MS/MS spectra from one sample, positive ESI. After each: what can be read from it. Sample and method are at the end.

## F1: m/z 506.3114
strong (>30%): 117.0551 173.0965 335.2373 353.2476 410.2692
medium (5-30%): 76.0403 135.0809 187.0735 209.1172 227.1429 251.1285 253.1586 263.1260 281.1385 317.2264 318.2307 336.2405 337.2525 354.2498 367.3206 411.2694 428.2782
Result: Ion C28H44NO7+, likely [M+H]+ of C28H43NO7; structure open. A better scan would help confirm this. Estimated probability 0.82. Retention time: 8.3 min.
Peaks: 76.0403 C2H6NO2+ | 117.0551 C5H9O3+ | 135.0809 C9H11O+ | 173.0965 C12H13O+ | 209.1172 C12H17O3+ | 227.1429 C16H19O+ | 251.1285 C14H19O4+ | 253.1586 C18H21O+ | 281.1385 C15H21O5+ | 337.2525 C24H33O+ | 353.2476 C24H33O2+ | 410.2692 C26H36NO3+ (C2H8O4 lost) | 428.2782 C23H40O7+•

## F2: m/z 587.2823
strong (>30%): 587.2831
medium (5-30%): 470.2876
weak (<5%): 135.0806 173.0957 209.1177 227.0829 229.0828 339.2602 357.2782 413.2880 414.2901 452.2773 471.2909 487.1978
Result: Best ion formula, uncertain: C30H44NaO10+. Estimated probability 0.54. Retention time: 8.4 min.
Peaks: 135.0806 C9H11O+ | 173.0957 C12H13O+ | 470.2876 C25H42O8+• | 587.2831 C30H44NaO10+ (precursor)

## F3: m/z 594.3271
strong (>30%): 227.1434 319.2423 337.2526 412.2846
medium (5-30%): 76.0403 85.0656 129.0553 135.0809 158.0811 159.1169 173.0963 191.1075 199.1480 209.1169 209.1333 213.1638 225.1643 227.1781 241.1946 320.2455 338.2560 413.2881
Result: Candidate ion formulas, none certain: C31H48NO10+ (91% of fragment height). If C31H48NO10+: main product ions: 412.2846 C26H38NO3+, 337.2526 C24H33O+, 319.2423 C24H31+, 241.1946 C18H25+, 227.1434 C16H19O+, 225.1643 C17H21+, 213.1638 C16H21+, 209.1333 C16H17+, 209.1169 C12H17O3+, 199.1480 C15H19+, 191.1075 C12H15O2+, 173.0963 C12H13O+, 159.1169 C12H15+, 158.0811 C7H12NO3+, 135.0809 C9H11O+, 129.0553 C6H9O3+, 85.0656 C5H9O+. Retention time: 8.4 min.

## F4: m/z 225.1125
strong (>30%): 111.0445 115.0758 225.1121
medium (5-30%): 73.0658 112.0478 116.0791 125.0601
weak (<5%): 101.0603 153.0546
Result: Ion C12H17O4+, likely [M+H]+ of C12H16O4; structure open. Estimated probability 0.88. Retention time: 8.4 min.
Peaks: 73.0658 C4H9O+ | 111.0445 C6H7O2+ | 115.0758 C6H11O2+ | 125.0601 C7H9O2+ | 153.0546 C8H9O3+ (C4H8O lost) | 225.1121 C12H17O4+ (precursor)

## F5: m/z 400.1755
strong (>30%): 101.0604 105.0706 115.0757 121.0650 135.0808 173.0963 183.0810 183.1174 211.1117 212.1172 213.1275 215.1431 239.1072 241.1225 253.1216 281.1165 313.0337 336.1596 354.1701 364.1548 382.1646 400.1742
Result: Ion C22H26NO6+, likely [M+H]+ of C22H25NO6; structure open. Estimated probability 0.73. Retention time: 8.4 min.
Peaks: 101.0604 C5H9O2+ | 105.0706 C8H9+ | 115.0757 C6H11O2+ | 121.0650 C8H9O+ | 135.0808 C9H11O+ | 173.0963 C12H13O+ | 183.0810 C13H11O+ | 183.1174 C14H15+ | 211.1117 C15H15O+ | 213.1275 C15H17O+ | 215.1431 C15H19O+ | 239.1072 C16H15O2+ | 241.1225 C16H17O2+ | 336.1596 C21H22NO3+ (CH2O2 + H2O lost) | 354.1701 C21H24NO4+ (CH2O2 lost) | 364.1548 C22H22NO4+ (2 H2O lost) | 382.1646 C22H24NO5+ (H2O lost) | 400.1742 C22H26NO6+ (precursor)

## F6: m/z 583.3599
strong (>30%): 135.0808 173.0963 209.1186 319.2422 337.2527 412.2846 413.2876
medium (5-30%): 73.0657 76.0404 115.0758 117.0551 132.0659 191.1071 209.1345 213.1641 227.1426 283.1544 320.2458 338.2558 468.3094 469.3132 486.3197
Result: Tentatively CC(CCC(=O)NCC(=O)O)C1CCC2C3C(O)CC4CC(OC(=O)CCC(=O)O)CCC4(C)C3CC(O)C12C (C30H47NO9, [M+NH4]+). Estimated probability 0.53. Retention time: 8.5 min.
Peaks: 73.0657 C4H9O+ | 76.0404 C2H6NO2+ | 115.0758 C6H11O2+ | 117.0551 C5H9O3+ | 132.0659 C5H10NO3+ | 135.0808 C9H11O+ | 173.0963 C12H13O+ | 191.1071 C12H15O2+ | 209.1186 C12H17O3+ | 213.1641 C16H21+ | 227.1426 C16H19O+ | 283.1544 C15H23O5+ | 319.2422 C24H31+ | 412.2846 C23H40O6+• | 468.3094 C26H44O7+• | 486.3197 C26H46O8+•
Chance of each structure for C30H47NO9 [M+NH4]+: CC(CCC(=O)NCC(=O)O)C1CCC2C3C(O)CC4CC(OC(=O)CCC(=O)O)CCC4(C)C3CC(O)C12C (0.53) | CC(CCC(=O)NCC(=O)O)C1CCC2C3C(O)CC4CC(O)CCC4(C)C3CC(OC(=O)CCC(=O)O)C12C (in silico) (0.03) | not listed (0.44)

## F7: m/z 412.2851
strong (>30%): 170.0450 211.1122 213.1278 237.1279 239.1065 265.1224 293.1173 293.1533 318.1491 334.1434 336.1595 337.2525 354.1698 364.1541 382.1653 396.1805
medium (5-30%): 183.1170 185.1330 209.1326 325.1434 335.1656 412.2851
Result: Best ion formula, uncertain: C26H38NO3+. May be an in-source fragment. Some main peaks are unassigned, so the spectrum may be mixed. Retention time: 8.5 min.

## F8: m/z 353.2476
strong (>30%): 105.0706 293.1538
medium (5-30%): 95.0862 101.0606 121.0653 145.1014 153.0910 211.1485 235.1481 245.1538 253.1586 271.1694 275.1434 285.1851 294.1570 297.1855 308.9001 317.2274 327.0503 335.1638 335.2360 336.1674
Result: Best ion formula, uncertain: C24H33O2+. The call may need more than this one scan. Retention time: 8.5 min.

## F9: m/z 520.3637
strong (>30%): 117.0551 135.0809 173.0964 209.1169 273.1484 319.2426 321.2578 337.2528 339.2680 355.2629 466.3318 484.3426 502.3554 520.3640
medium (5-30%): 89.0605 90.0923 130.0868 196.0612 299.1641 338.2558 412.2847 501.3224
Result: Best ion formula, uncertain: C30H50NO6+. Likely class: Steroids and steroid derivatives. Estimated probability 0.83. Retention time: 8.5 min.
Peaks: 90.0923 C4H12NO+ | 117.0551 C5H9O3+ | 130.0868 C6H12NO2+ | 135.0809 C9H11O+ | 173.0964 C12H13O+ | 196.0612 C9H10NO4+ | 209.1169 C12H17O3+ | 273.1484 C17H21O3+ | 339.2680 C24H35O+ | 355.2629 C24H35O2+ | 412.2847 C23H40O6+• | 466.3318 C30H44NO3+ (3 H2O lost) | 484.3426 C30H46NO4+ (2 H2O lost) | 502.3554 C30H48NO5+ (H2O lost) | 520.3640 C30H50NO6+ (precursor)
Chance of each structure for C30H49NO6 [M+H]+: COC1CC(C(=O)O)N(C(=O)CCC(C)C2CCC3C4C(O)CC5CC(O)CCC5(C)C4CCC23C)C1 (0.14) | not listed (0.86)

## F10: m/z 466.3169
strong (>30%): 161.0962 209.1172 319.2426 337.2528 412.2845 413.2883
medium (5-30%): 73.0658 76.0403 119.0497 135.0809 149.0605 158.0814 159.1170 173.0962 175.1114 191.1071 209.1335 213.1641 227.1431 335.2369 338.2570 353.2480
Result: Tentatively glycocholic acid, CC(CCC(=O)NCC(=O)O)C1CCC2C3C(O)CC4CC(O)CCC4(C)C3CC(O)C12C (C26H43NO6, [M+H]+). A better scan would help confirm this. Estimated probability 0.56. Retention time: 8.5 min.
Peaks: 73.0658 C4H9O+ | 76.0403 C2H6NO2+ | 119.0497 C8H7O+ | 135.0809 C9H11O+ | 149.0605 C9H9O2+ | 158.0814 C7H12NO3+ | 159.1170 C12H15+ | 161.0962 C11H13O+ | 173.0962 C12H13O+ | 175.1114 C12H15O+ | 191.1071 C12H15O2+ | 209.1172 C12H17O3+ | 209.1335 C16H17+ | 213.1641 C16H21+ | 227.1431 C16H19O+ | 319.2426 C24H31+ | 335.2369 C24H31O+ | 337.2528 C24H33O+ | 353.2480 C24H33O2+ | 412.2845 C26H38NO3+ (3 H2O lost)
Chance of each structure for C26H43NO6 [M+H]+: glycocholic acid, CC(CCC(=O)NCC(=O)O)C1CCC2C3C(O)CC4CC(O)CCC4(C)C3CC(O)C12C (0.56) | CC(CCC(=O)NCC(=O)O)C1CCC2C3(O)CCC4CC(O)CCC4(C)C3CC(O)C12C (0.13) | glycohyocholic acid, CC(CCC(=O)NCC(=O)O)C1CCC2C3C(O)C(O)C4CC(O)CCC4(C)C3CCC12C (0.03) | not listed (0.28)

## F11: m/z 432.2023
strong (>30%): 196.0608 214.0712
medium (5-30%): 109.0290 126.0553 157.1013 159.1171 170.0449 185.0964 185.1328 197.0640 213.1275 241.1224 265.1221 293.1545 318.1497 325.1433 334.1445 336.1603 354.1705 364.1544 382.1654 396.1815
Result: Probably not a sample metabolite as such: calcium adduct ion, CaC17H34N3O7+. Estimated probability 0.56. Retention time: 8.6 min.

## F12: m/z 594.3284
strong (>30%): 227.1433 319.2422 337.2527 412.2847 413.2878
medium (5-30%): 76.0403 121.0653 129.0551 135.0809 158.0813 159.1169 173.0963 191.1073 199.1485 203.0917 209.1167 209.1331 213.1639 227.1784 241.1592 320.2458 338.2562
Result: Fragments with one fitting formula: 159.1169 C12H15+, 135.0809 C9H11O+, 129.0551 C6H9O3+, 121.0653 C8H9O+, 76.0403 C2H6NO2+. Retention time: 8.6 min.

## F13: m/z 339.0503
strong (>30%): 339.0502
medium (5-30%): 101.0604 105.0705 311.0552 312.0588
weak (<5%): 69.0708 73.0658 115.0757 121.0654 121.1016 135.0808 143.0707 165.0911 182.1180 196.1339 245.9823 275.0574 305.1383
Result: Fragments with one fitting formula: 121.0654 C8H9O+, 105.0705 C8H9+, 101.0604 C5H9O2+, 73.0658 C4H9O+. Retention time: 8.6 min.

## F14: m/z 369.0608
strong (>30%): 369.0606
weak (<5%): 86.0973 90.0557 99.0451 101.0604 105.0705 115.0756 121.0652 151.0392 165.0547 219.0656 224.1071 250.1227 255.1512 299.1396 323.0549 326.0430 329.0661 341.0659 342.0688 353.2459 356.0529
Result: Losses from the precursor: CO to 341.0659. Fragments with one fitting formula: 121.0652 C8H9O+, 115.0756 C6H11O2+, 105.0705 C8H9+, 101.0604 C5H9O2+, 99.0451 C5H7O2+, 90.0557 C3H8NO2+, 86.0973 C5H12N+. Retention time: 8.6 min.

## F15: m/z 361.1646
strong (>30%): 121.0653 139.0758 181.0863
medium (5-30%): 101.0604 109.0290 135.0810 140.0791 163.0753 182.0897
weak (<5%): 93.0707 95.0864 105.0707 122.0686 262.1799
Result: Best ion formula, uncertain: C20H25O6+. Estimated probability 0.65. Retention time: 8.6 min.
Peaks: 101.0604 C5H9O2+ | 109.0290 C6H5O2+ | 121.0653 C8H9O+ | 135.0810 C9H11O+ | 139.0758 C8H11O2+ | 163.0753 C10H11O2+ | 181.0863 C10H13O3+

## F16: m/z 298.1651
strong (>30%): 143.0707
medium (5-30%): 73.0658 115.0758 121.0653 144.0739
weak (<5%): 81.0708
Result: Ion C15H24NO5+, likely [M+NH4]+ of C15H20O5; structure open. Estimated probability 0.86. Retention time: 8.6 min.
Peaks: 73.0658 C4H9O+ | 81.0708 C6H9+ | 115.0758 C6H11O2+ | 121.0653 C8H9O+ | 143.0707 C7H11O3+

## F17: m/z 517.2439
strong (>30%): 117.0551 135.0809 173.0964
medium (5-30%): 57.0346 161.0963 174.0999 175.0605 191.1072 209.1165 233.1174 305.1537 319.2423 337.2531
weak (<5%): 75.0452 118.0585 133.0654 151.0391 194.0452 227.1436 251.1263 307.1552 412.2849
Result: Fragments with one fitting formula: 135.0809 C9H11O+, 117.0551 C5H9O3+. Retention time: 8.6 min.

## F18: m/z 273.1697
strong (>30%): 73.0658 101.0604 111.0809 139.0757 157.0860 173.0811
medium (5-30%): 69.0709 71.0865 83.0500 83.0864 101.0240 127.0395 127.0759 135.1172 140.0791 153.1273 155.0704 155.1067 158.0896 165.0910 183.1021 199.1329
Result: Best ion formula, uncertain: C14H25O5+. A better scan would help confirm this. Estimated probability 0.74. Retention time: 8.6 min.
Peaks: 69.0709 C5H9+ | 71.0865 C5H11+ | 73.0658 C4H9O+ | 83.0500 C5H7O+ | 83.0864 C6H11+ | 101.0240 C4H5O3+ | 101.0604 C5H9O2+ | 111.0809 C7H11O+ | 127.0395 C6H7O3+ | 127.0759 C7H11O2+ | 135.1172 C10H15+ | 139.0757 C8H11O2+ | 153.1273 C10H17O+ | 155.0704 C8H11O3+ | 155.1067 C9H15O2+ | 157.0860 C8H13O3+ | 173.0811 C8H13O4+ | 183.1021 C10H15O3+ (C4H10O2 lost) | 199.1329 C11H19O3+ (C3H6O2 lost)

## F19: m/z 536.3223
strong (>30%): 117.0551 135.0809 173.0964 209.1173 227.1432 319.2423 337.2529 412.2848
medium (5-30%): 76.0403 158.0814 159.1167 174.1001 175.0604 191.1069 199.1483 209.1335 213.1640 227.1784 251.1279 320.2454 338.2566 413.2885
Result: Best ion formula, uncertain: C29H46NO8+. Estimated probability 0.51. Retention time: 8.6 min.
Peaks: 76.0403 C2H6NO2+ | 117.0551 C5H9O3+ | 135.0809 C9H11O+ | 158.0814 C7H12NO3+ | 159.1167 C12H15+ | 173.0964 C12H13O+ | 175.0604 C7H11O5+ | 191.1069 C12H15O2+ | 199.1483 C15H19+ | 209.1173 C12H17O3+ | 209.1335 C16H17+ | 213.1640 C16H21+ | 227.1432 C16H19O+ | 251.1279 C14H19O4+ | 337.2529 C24H33O+ | 412.2848 C26H38NO3+

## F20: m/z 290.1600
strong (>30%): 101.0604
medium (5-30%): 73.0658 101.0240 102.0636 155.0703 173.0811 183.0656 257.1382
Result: Ion C13H24NO6+, likely [M+NH4]+ of C13H20O6; structure open. Estimated probability 0.86. Retention time: 8.6 min.
Peaks: 73.0658 C4H9O+ | 101.0240 C4H5O3+ | 101.0604 C5H9O2+ | 155.0703 C8H11O3+ | 173.0811 C8H13O4+

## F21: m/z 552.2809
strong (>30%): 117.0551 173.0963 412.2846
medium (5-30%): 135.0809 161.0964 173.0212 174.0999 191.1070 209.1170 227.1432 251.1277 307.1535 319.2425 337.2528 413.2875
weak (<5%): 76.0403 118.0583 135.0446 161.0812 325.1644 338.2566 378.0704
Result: Fragments with one fitting formula: 135.0809 C9H11O+, 117.0551 C5H9O3+. Retention time: 8.6 min.

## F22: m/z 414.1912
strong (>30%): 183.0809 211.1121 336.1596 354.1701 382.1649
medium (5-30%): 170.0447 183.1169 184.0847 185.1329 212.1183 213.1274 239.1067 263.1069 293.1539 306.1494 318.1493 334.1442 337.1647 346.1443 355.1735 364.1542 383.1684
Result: Ion C23H28NO6+, likely [M+H]+ of C23H27NO6; structure open. Estimated probability 0.88. Retention time: 8.7 min.
Peaks: 170.0447 C7H8NO4+ | 183.0809 C13H11O+ | 183.1169 C14H15+ | 185.1329 C14H17+ | 211.1121 C15H15O+ | 213.1274 C15H17O+ | 239.1067 C16H15O2+ | 263.1069 C18H15O2+ | 293.1539 C20H21O2+ | 306.1494 C20H20NO2+ | 318.1493 C21H20NO2+ (C2H8O4 lost) | 334.1442 C21H20NO3+ (C2H8O3 lost) | 336.1596 C21H22NO3+ (C2H6O3 lost) | 346.1443 C22H20NO3+ (CH8O3 lost) | 354.1701 C21H24NO4+ (C2H4O2 lost) | 364.1542 C22H22NO4+ (CH6O2 lost) | 382.1649 C22H24NO5+ (CH4O lost)

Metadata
Source: Fusarium fujikuroi
Mass spectrometer: Q Exactive
Treatment: conditioned medium of R. solanacearum GMI1000 (ralsolamycin producer)
Medium: low-nitrogen ICI medium (6 mM NH4NO3)
Material: culture extract
Dataset: Fusarium
